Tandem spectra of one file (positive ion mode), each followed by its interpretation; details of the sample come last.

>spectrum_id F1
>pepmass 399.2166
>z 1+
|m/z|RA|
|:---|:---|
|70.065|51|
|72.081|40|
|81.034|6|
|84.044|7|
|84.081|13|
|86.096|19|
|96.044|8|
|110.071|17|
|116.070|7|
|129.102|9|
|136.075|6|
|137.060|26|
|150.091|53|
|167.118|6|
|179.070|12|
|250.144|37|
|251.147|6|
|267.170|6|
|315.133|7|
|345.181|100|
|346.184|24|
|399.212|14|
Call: Low-mass fragments fit 116.070 C5H10NO2+, 86.096 C5H12N+, 84.081 C5H10N+, 84.044 C4H6NO+, 72.081 C4H10N+, 70.065 C4H8N+. Possible markers: 86.096 (leucine or isoleucine immonium), 70.065 (proline immonium). Observed at 1.0 min.

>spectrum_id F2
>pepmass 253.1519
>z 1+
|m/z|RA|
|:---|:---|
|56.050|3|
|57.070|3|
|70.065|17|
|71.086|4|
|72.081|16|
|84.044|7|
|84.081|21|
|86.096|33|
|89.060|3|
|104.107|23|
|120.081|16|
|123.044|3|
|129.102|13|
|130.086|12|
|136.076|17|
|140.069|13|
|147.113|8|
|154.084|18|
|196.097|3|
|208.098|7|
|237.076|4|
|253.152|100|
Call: Peaks explained: 154.084 C6H13NNaO2+, 104.107 C5H14NO+, 86.096 C5H12N+, 84.081 C5H10N+. Best ion formula, uncertain: C11H22N2NaO3+. Observed at 1.2 min.

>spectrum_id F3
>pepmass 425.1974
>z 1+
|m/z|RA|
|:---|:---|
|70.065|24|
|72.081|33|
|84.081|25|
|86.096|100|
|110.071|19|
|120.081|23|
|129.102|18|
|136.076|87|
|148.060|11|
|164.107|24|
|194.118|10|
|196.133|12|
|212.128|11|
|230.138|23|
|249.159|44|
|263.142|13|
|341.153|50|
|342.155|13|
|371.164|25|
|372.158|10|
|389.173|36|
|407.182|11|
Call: Low-mass fragments fit 164.107 C10H14NO+, 86.096 C5H12N+, 84.081 C5H10N+, 72.081 C4H10N+, 70.065 C4H8N+. Possible markers: 86.096 (leucine or isoleucine immonium), 84.081 (lysine or pipecolate immonium), 70.065 (proline immonium). Observed at 1.2 min.

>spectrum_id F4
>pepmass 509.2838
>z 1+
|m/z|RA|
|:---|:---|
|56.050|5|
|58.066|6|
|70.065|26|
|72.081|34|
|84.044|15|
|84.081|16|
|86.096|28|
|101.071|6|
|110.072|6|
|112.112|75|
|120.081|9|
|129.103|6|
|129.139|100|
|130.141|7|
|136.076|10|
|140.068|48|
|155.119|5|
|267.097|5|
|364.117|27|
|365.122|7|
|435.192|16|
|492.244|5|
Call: Low-mass fragments fit 129.139 C7H17N2+, 112.112 C7H14N+, 101.071 C4H9N2O+, 86.096 C5H12N+, 84.081 C5H10N+, 84.044 C4H6NO+, 72.081 C4H10N+, 70.065 C4H8N+. Possible markers: 86.096 (leucine or isoleucine immonium), 84.081 (lysine or pipecolate immonium), 84.044 (glutamate or glutamine fragment). Observed at 1.1 min.

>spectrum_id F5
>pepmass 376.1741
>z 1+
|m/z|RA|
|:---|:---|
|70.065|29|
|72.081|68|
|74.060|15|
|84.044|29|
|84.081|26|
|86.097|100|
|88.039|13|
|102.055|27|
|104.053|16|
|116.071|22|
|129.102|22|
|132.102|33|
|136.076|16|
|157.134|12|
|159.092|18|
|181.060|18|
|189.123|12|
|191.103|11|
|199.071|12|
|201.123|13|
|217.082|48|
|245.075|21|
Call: Best ion formula, uncertain: C20H26NO6+. The call may need more than this one scan. Observed at 1.1 min.

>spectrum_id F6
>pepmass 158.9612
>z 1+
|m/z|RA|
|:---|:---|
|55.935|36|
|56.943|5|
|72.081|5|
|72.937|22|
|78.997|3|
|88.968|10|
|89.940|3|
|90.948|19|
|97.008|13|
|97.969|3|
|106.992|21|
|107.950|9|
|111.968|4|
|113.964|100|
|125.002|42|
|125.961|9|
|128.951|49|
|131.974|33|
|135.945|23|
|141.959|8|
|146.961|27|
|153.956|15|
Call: Reads as inorganic or metal-containing ion. Observed at 1.1 min.

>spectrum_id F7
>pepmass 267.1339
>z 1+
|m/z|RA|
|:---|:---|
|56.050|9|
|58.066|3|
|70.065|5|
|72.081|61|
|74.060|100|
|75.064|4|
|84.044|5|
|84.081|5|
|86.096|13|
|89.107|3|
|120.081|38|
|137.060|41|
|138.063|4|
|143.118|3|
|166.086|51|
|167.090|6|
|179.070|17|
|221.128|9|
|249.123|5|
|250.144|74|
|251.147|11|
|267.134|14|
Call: [M+H]+ of C13H18N2O4; probably H-Thr-Phe-OH, CC(O)C(N)C(=O)NC(Cc1ccccc1)C(=O)O or a near isomer. Observed at 1.1 min.
Possible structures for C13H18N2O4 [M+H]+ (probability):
H-Thr-Phe-OH, CC(O)C(N)C(=O)NC(Cc1ccccc1)C(=O)O (0.81)
other (0.19)

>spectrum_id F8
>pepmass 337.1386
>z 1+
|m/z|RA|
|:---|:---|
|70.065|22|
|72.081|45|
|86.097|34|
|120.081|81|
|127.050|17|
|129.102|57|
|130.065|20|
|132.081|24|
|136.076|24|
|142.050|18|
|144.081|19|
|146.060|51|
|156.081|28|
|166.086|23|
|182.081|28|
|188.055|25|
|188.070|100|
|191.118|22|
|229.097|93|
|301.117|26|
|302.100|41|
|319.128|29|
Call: Precursor loses H2O to 319.128, 2 H2O to 301.117. Likely formula C16H20N2O6 ([M+H]+, ion C16H21N2O6+). Class: Carboxylic acids and derivatives. This scan alone may not settle the call. Observed at 1.1 min.

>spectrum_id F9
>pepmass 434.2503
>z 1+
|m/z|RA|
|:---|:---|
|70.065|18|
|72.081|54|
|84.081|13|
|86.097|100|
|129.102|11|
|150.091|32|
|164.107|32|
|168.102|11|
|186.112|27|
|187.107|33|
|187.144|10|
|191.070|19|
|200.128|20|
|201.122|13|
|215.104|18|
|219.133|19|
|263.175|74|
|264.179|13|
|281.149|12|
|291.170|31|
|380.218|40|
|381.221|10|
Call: Precursor loses 3 H2O to 380.218. Low-mass fragments fit 86.097 C5H12N+, 84.081 C5H10N+, 72.081 C4H10N+, 70.065 C4H8N+. Possible markers: 86.097 (leucine or isoleucine immonium), 70.065 (proline immonium). Observed at 1.2 min.

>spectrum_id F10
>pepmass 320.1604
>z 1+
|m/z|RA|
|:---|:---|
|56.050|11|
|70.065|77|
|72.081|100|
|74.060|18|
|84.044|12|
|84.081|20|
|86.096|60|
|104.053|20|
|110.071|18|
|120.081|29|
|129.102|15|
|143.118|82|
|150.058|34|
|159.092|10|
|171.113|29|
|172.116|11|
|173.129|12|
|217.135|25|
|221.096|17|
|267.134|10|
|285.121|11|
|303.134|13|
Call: Precursor loses NH3 to 303.134. Best ion formula, uncertain: C16H22N3O4+. Another ion of the same compound would help confirm this. Observed at 1.1 min.

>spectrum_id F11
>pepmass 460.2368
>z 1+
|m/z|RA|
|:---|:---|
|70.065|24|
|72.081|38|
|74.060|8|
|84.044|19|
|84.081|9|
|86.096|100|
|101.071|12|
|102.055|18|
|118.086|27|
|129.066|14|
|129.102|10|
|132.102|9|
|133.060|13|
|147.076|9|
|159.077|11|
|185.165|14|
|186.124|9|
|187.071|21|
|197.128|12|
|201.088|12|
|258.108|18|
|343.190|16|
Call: Best ion formula, uncertain: C19H34N5O8+. This scan alone may not settle the call. Observed at 1.1 min.

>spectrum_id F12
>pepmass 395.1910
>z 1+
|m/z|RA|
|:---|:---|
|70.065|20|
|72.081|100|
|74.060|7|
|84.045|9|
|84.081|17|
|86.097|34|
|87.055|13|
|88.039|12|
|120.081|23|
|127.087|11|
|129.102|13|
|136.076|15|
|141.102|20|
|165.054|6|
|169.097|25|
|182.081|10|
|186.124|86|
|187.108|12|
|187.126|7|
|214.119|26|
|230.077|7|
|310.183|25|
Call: Peaks explained: 186.124 C8H16N3O2+, 72.081 C4H10N+. Tentatively Asn-Val-Tyr, CC(C)C(NC(=O)C(N)CC(N)=O)C(=O)NC(Cc1ccc(O)cc1)C(=O)O or a related isomer (C18H26N4O6, [M+H]+). Observed at 1.2 min.
Possible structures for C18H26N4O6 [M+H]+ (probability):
Asn-Val-Tyr, CC(C)C(NC(=O)C(N)CC(N)=O)C(=O)NC(Cc1ccc(O)cc1)C(=O)O (0.52)
Val-Asn-Tyr, CC(C)C(N)C(=O)NC(CC(N)=O)C(=O)NC(Cc1ccc(O)cc1)C(=O)O (0.04)
other (0.44)

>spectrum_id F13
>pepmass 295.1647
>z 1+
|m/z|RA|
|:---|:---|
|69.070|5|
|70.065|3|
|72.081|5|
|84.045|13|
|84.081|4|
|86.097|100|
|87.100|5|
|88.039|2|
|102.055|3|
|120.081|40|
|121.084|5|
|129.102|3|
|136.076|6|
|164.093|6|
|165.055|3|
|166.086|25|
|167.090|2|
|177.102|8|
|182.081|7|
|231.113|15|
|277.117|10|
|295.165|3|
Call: [M+H]+ of C15H22N2O4; probably H-Leu-Tyr-OH, CC(C)CC(N)C(=O)NC(Cc1ccc(O)cc1)C(=O)O or a near isomer. Class: Carboxylic acids and derivatives. Observed at 1.1 min.
Possible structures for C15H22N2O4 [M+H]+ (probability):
Ile-Tyr, CCC(C)C(N)C(=O)NC(Cc1ccc(O)cc1)C(=O)O (0.27)
H-Leu-Tyr-OH, CC(C)CC(N)C(=O)NC(Cc1ccc(O)cc1)C(=O)O (0.11)
other (0.62)

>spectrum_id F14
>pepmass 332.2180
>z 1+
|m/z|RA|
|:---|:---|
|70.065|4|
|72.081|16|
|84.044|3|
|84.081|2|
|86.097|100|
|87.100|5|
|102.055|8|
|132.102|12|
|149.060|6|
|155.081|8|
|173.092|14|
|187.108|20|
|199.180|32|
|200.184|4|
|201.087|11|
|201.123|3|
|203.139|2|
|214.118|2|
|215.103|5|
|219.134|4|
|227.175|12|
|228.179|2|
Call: Assigned ions: 199.180 C11H23N2O+, 86.097 C5H12N+. Tentatively Leu-Ile-Ser, CCC(C)C(NC(=O)C(N)CC(C)C)C(=O)NC(CO)C(=O)O or a related isomer (C15H29N3O5, [M+H]+). Observed at 1.1 min.

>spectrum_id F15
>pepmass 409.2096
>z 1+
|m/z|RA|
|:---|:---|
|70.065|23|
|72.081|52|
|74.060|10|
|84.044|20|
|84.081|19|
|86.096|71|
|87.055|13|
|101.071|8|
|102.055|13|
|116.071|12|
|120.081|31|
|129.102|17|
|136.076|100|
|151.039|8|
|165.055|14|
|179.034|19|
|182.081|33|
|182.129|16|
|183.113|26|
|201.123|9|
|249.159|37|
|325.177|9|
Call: Main product ions: 136.076 C8H10NO+, 86.096 C5H12N+. Tentatively Leu-Asn-Tyr, CC(C)CC(N)C(=O)NC(CC(N)=O)C(=O)NC(Cc1ccc(O)cc1)C(=O)O or a related isomer (C19H28N4O6, [M+H]+). Observed at 1.1 min.

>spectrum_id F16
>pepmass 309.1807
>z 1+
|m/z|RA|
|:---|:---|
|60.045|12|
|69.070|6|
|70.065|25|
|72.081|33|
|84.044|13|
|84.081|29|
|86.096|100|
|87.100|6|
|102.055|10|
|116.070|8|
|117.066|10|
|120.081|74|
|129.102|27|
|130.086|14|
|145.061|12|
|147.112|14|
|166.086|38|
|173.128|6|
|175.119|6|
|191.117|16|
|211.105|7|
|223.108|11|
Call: Best ion formula, uncertain: C16H25N2O4+. Another ion of the same compound would help confirm this. Observed at 1.2 min.

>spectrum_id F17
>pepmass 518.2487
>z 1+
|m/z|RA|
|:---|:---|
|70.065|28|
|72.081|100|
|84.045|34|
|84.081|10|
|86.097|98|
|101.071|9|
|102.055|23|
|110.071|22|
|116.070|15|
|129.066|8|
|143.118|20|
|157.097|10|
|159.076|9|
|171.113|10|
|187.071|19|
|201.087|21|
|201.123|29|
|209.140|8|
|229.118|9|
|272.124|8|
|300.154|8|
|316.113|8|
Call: Likely formula C21H35N5O10 ([M+H]+, ion C21H36N5O10+). Observed at 1.1 min.

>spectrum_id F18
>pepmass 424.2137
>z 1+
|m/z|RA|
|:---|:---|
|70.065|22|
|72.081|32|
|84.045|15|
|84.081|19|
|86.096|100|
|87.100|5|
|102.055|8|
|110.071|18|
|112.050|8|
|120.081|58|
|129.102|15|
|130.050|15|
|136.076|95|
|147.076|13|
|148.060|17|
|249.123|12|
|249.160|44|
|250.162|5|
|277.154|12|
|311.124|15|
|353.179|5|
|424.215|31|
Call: Low-mass fragments fit 147.076 C5H11N2O3+, 130.050 C5H8NO3+, 102.055 C4H8NO2+, 86.096 C5H12N+, 84.081 C5H10N+, 84.045 C4H6NO+, 72.081 C4H10N+, 70.065 C4H8N+. Possible markers: 86.096 (leucine or isoleucine immonium), 84.081 (lysine or pipecolate immonium), 70.065 (proline immonium). Observed at 1.0 min.

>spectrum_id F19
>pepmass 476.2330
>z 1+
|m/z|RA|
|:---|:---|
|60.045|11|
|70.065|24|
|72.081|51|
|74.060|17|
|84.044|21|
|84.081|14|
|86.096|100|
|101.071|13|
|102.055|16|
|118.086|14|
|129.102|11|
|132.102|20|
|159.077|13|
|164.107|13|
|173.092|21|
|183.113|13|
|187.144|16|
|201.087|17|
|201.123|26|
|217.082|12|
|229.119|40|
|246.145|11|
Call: Best ion formula, uncertain: C19H34N5O9+. Observed at 1.1 min.

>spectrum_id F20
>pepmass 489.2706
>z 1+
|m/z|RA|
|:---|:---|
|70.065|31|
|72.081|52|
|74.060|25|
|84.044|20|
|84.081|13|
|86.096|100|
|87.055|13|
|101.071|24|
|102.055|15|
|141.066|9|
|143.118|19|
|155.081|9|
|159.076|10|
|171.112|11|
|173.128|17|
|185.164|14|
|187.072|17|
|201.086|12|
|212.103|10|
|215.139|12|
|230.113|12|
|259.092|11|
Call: Low-mass fragments fit 102.055 C4H8NO2+, 101.071 C4H9N2O+, 87.055 C3H7N2O+, 86.096 C5H12N+, 84.044 C4H6NO+, 74.060 C3H8NO+, 72.081 C4H10N+, 70.065 C4H8N+. Possible markers: 86.096 (leucine or isoleucine immonium), 84.044 (glutamate or glutamine fragment), 70.065 (proline immonium). Observed at 1.1 min.

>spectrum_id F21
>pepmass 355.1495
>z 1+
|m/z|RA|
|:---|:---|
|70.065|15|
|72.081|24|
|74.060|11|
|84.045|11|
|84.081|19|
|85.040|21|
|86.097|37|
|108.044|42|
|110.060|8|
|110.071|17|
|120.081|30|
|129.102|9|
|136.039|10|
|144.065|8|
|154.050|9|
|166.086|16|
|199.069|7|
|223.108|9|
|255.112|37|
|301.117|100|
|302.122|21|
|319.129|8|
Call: Precursor loses 3 H2O to 301.117. Likely formula C16H22N2O7 ([M+H]+, ion C16H23N2O7+). This scan alone may not settle the call. Observed at 1.1 min.

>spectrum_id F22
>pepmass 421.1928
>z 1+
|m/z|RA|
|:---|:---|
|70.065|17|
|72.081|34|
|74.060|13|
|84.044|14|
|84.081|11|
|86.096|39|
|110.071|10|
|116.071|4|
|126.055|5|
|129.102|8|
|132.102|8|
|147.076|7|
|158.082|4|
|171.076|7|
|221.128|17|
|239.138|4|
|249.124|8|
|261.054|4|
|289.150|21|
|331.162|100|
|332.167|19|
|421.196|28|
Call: Precursor loses C5H8O4 to 289.150. Low-mass fragments fit 171.076 C7H11N2O3+, 147.076 C5H11N2O3+, 86.096 C5H12N+, 84.081 C5H10N+, 84.044 C4H6NO+, 74.060 C3H8NO+, 72.081 C4H10N+, 70.065 C4H8N+. Possible markers: 86.096 (leucine or isoleucine immonium), 70.065 (proline immonium). Candidate ion formulas, none certain: C16H29N4O9+ (score 0.13, explains 100%). Observed at 1.1 min.

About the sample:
Sample origin: Mus musculus
Instrument: Q Exactive
Study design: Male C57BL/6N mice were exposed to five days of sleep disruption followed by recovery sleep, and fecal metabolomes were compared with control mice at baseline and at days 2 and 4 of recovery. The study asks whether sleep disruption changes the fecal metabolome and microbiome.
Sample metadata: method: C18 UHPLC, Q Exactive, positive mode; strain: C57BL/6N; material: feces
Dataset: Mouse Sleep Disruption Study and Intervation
